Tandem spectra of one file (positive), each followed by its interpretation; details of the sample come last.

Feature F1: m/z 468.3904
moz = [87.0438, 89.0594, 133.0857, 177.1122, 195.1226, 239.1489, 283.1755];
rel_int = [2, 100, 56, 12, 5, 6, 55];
label = ["", "", "", "", "C8H19O5+", "C10H23O6+", "C12H27O7+"]
Result: Likely formula C24H50O7 ([M+NH4]+, ion C24H54NO7+). Class: Organooxygen compounds. (p = 0.84). Observed at 772 s.
Ranked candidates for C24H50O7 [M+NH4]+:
  Hexaethylene glycol monododecyl ether, CCCCCCCCCCCCOCCOCCOCCOCCOCCOCCO, p=38%
  CCCCCCCCCCC(C)OCCOCCOCCOCCOCCOCCO (in silico), p=5%
  something else, p=57%

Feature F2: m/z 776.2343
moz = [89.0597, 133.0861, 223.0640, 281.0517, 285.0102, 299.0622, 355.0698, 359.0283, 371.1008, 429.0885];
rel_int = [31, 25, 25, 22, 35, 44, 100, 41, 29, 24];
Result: Fragments with one fitting formula: 133.0861 C6H13O3+, 89.0597 C4H9O2+. Often a marker: 133.0861 (polyethylene glycol unit), 89.0597 (polyethylene glycol unit); isomers are possible. Observed at 770 s.

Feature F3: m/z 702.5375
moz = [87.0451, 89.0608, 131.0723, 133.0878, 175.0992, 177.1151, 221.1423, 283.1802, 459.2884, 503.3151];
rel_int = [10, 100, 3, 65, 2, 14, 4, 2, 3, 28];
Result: Ion formula probably C35H76NO12+. Observed at 772 s.

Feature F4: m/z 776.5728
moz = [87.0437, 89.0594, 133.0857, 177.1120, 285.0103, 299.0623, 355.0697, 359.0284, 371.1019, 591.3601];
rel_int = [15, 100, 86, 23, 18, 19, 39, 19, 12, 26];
label = ["C4H7O2+", "C4H9O2+", "C6H13O3+", "C8H17O4+", "", "", "", "", "", ""]
Result: Ion formula probably C38H82NO14+. (p = 0.54). Observed at 766 s.
Ranked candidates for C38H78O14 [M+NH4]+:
  CCCCCCCCCCCCOCCOCCOCCOCCOCCOCCOCCOCCOCCOCCOCCOCCOCCO, p=43%
  something else, p=57%

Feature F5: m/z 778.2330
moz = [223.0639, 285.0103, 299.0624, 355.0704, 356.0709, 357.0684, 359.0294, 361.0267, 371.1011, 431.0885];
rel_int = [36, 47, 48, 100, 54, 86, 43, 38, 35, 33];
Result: Unknown. Observed at 770 s.

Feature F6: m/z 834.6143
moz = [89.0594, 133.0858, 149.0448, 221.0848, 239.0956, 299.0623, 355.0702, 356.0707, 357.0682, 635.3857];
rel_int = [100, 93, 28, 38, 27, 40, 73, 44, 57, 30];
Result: Fragments with one fitting formula: 133.0858 C6H13O3+, 89.0594 C4H9O2+. Often a marker: 133.0858 (polyethylene glycol unit), 89.0594 (polyethylene glycol unit); isomers are possible. Observed at 766 s.

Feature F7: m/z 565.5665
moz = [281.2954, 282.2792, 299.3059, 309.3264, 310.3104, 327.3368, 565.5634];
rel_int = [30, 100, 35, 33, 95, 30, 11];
label = ["C18H37N2+", "C18H36NO+", "C18H39N2O+", "C20H41N2+", "C20H40NO+", "C20H43N2O+", "precursor"]
Result: Tentatively N-[2-(hexadecanoylamino)ethyl]octadecanamide, CCCCCCCCCCCCCCCCCC(=O)NCCNC(=O)CCCCCCCCCCCCCCC or a related isomer (C36H72N2O2, [M+H]+). (p = 0.65). Observed at 767 s.
Ranked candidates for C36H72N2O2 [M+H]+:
  N-[2-(hexadecanoylamino)ethyl]octadecanamide, CCCCCCCCCCCCCCCCCC(=O)NCCNC(=O)CCCCCCCCCCCCCCC, p=65%
  something else, p=35%

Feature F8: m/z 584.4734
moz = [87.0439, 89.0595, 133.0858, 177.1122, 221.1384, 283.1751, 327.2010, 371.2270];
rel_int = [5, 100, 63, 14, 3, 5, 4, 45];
label = ["C4H7O2+", "C4H9O2+", "C6H13O3+", "C8H17O4+", "", "C12H27O7+", "C14H31O8+", "C16H35O9+"]
Result: Tentatively CCCCCCCCCCCCCCOCCOCCOCCOCCOCCOCCOCCOCCO or a related isomer (C30H62O9, [M+NH4]+). Class: Organooxygen compounds. (p = 0.60). Observed at 771 s.
Ranked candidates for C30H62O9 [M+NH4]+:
  CCCCCCCCCCCCCCOCCOCCOCCOCCOCCOCCOCCOCCO, p=60%
  something else, p=40%

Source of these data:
Sample origin: Amycolatopsis japonicum
Instrument: Orbitrap ID-X
Preparation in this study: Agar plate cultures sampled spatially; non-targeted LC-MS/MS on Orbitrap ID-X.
Setting: agar plate
Study: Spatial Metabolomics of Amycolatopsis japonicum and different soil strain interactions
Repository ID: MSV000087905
